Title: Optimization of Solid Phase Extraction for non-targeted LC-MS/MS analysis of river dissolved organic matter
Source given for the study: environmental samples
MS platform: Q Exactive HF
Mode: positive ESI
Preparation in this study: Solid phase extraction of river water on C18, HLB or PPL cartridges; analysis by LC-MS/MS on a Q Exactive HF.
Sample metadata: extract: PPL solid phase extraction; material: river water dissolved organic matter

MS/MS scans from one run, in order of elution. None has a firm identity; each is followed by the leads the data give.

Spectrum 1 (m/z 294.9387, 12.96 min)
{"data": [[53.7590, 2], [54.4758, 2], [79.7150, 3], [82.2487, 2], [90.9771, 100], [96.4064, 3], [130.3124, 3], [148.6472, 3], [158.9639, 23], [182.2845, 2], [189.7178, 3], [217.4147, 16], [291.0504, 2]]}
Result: Likely inorganic or metal-containing ion. A better scan would help confirm this.

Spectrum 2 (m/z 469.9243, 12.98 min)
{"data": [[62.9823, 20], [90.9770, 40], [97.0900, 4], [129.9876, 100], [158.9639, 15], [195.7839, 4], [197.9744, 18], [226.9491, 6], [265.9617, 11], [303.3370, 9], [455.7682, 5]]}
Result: Likely inorganic or metal-containing ion.

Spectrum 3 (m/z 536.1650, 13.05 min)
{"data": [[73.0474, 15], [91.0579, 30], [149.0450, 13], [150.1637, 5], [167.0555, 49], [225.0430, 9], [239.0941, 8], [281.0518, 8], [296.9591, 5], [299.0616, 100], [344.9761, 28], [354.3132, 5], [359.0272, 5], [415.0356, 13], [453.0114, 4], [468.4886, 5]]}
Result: Likely siloxane background ion.

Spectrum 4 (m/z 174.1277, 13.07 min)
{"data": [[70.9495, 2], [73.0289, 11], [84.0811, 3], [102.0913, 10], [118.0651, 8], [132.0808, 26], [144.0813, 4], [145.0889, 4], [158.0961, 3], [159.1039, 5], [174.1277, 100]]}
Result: [M+H]+ of C12H15N, probably 2,2,4-Trimethyl-1,2-dihydroquinoline, CC1=CC(C)(C)Nc2ccccc21.
Structure candidates for C12H15N [M+H]+, most likely first: 2,2,4-Trimethyl-1,2-dihydroquinoline, CC1=CC(C)(C)Nc2ccccc21: 0.76; none of these: 0.24
Peak formulas, by exact mass: 84.0811: C5H10N+ loss of C7H6; 118.0651: C8H8N+ loss of C4H8; 132.0808: C9H10N+ loss of C3H6; 144.0813: C10H10N+ loss of C2H6; 145.0889: C10H11N+•; 158.0961: C11H12N+ loss of CH4; 159.1039: C11H13N+•; 174.1277: precursor

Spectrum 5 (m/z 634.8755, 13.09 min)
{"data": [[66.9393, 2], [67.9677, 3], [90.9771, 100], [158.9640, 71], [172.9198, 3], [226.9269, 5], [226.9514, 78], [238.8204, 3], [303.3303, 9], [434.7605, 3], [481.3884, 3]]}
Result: Likely inorganic or metal-containing ion.

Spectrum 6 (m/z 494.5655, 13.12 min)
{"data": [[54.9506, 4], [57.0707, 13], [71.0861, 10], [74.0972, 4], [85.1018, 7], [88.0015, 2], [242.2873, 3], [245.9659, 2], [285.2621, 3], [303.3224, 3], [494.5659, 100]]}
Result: Composition C34H72N+; not identified further. A better scan would help confirm this.
Peak formulas, by exact mass: 57.0707: C4H9+; 71.0861: C5H11+; 74.0972: C4H12N+; 85.1018: C6H13+; 494.5659: precursor

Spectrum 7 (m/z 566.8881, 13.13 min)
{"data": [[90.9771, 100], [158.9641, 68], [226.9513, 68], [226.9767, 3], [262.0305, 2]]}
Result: Likely inorganic or metal-containing ion.

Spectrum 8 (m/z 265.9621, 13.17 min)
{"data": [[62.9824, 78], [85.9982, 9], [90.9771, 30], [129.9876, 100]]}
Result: Likely inorganic or metal-containing ion.

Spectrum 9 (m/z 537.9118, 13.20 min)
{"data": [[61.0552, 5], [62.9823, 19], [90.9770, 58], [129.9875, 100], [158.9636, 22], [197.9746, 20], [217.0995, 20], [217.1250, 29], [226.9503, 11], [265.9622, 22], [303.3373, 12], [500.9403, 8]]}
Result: Likely inorganic or metal-containing ion.

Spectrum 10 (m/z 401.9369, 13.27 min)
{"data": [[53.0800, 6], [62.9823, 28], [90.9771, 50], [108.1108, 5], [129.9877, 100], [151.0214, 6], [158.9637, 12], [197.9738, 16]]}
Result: Likely inorganic or metal-containing ion.

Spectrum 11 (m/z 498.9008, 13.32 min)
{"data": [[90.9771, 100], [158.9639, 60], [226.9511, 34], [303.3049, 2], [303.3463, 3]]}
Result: Likely salt cluster ion: C7H3O10F6Na6+.

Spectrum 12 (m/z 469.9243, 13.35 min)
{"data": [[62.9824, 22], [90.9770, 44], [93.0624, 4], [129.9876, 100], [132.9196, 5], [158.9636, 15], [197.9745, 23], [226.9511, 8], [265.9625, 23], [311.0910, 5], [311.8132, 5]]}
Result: Likely inorganic or metal-containing ion.

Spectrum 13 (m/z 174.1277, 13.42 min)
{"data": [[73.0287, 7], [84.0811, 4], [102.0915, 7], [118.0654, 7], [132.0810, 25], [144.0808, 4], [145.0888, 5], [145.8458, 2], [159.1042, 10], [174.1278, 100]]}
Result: [M+H]+ of C12H15N, probably 2,2,4-Trimethyl-1,2-dihydroquinoline, CC1=CC(C)(C)Nc2ccccc21.
Structure candidates for C12H15N [M+H]+, most likely first: 2,2,4-Trimethyl-1,2-dihydroquinoline, CC1=CC(C)(C)Nc2ccccc21: 0.76; none of these: 0.24
Peak formulas, by exact mass: 84.0811: C5H10N+ loss of C7H6; 118.0654: C8H8N+ loss of C4H8; 132.0810: C9H10N+ loss of C3H6; 144.0808: C10H10N+ loss of C2H6; 145.0888: C10H11N+•; 159.1042: C11H13N+•; 174.1278: precursor

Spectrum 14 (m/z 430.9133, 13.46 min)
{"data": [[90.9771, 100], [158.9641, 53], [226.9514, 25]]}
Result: Likely salt cluster ion: C6H6O12Na7+.

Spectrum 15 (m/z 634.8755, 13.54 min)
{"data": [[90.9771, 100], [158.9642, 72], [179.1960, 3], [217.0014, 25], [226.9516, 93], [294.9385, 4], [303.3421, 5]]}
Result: Likely inorganic or metal-containing ion.

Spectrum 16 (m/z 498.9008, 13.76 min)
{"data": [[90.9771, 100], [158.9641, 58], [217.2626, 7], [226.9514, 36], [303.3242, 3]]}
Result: Likely salt cluster ion: C7H3O10F6Na6+.

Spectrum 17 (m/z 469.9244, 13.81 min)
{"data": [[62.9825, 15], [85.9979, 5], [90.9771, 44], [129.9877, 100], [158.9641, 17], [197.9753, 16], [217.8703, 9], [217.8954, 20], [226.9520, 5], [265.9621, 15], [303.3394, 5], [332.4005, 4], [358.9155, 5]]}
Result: Likely inorganic or metal-containing ion.

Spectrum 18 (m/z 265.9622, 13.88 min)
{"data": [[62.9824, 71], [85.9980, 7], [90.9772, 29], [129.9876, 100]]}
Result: Likely inorganic or metal-containing ion.

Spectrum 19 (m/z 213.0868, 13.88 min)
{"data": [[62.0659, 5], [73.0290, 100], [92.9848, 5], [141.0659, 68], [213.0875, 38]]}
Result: C9H13N2O4+; most likely C9H12N2O4 as [M+H]+. No structure assigned.
Peak formulas, by exact mass: 73.0290: C3H5O2+; 141.0659: C6H9N2O2+ loss of C3H4O2; 213.0875: precursor

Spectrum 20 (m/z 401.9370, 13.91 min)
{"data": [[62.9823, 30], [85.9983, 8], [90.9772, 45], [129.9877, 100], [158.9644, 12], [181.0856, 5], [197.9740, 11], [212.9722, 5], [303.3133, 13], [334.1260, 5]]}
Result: Likely inorganic or metal-containing ion.

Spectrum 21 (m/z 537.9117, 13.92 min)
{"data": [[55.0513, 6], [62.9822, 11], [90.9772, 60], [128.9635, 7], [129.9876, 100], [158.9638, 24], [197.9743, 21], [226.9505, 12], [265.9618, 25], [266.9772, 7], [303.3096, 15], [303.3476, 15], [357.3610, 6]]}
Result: Likely inorganic or metal-containing ion.

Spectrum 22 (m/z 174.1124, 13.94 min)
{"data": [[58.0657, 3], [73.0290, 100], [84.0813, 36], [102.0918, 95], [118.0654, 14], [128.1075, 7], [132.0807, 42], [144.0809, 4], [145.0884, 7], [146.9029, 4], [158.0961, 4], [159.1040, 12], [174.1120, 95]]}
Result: Ion formula probably C8H16NO3+.
Peak formulas, by exact mass: 73.0290: C3H5O2+; 84.0813: C5H10N+ loss of C3H6O3; 102.0918: C5H12NO+ loss of C3H4O2; 128.1075: C7H14NO+ loss of CH2O2; 174.1120: precursor

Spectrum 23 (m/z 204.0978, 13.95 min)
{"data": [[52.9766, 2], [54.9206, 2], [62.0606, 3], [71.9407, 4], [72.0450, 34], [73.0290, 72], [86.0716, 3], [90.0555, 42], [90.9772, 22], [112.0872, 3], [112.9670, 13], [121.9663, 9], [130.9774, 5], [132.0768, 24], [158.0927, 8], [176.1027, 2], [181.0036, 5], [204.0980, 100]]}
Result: Ion formula probably C7H14N3O4+.
Peak formulas, by exact mass: 72.0450: C3H6NO+; 73.0290: C3H5O2+; 86.0716: C3H8N3+; 90.0555: C3H8NO2+; 112.0872: C5H10N3+ loss of C2H4O4; 132.0768: C4H10N3O2+ loss of C3H4O2; 158.0927: C6H12N3O2+ loss of CH2O2; 204.0980: precursor

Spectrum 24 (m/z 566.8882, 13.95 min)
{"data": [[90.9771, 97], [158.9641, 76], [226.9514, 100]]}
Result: Likely inorganic or metal-containing ion.

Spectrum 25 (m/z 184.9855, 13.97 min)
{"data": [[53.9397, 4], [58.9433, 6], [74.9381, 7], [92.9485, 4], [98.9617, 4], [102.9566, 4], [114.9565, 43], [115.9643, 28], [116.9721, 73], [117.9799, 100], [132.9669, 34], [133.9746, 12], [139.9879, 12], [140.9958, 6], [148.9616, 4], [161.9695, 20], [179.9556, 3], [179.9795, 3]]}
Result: Likely inorganic or metal-containing ion.
